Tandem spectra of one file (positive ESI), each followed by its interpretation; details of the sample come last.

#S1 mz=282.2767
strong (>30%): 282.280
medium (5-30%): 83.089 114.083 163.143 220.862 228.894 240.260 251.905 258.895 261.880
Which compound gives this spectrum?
Ion formula probably C18H36NO+. A better scan would help confirm this. Much of the strong signal is not assigned to this ion. Observed at 703 s.

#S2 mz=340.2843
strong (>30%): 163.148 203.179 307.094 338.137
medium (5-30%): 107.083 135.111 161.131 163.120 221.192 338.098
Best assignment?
Ion formula probably C20H38NO3+. Much of the strong signal is not assigned to this ion. Observed at 483 s.

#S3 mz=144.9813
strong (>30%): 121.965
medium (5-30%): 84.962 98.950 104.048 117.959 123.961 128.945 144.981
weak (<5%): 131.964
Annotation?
Reads as inorganic or metal-containing ion. Estimated probability 0.80. Observed at 538 s.

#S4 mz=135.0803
strong (>30%): 135.079 [C9H11O+ precursor]
medium (5-30%): 77.039 [C6H5+] 95.047 96.052 107.049 [C7H7O+] 114.017 115.957
weak (<5%): 92.949 105.042
Identity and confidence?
Ion formula probably C9H11O+. Estimated probability 0.78. Observed at 530 s.

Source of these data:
Source: Citrus sinensis
MS platform: maXis 4G
Preparation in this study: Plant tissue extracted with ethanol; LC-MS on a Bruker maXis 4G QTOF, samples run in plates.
Sample metadata: material: Roots; genotype: rootstock: 897 (Cleo x Flying Dragon Trifoliate); hlb disease rating: 1; strain: Ruby Red; health: Non-Survivor
Project: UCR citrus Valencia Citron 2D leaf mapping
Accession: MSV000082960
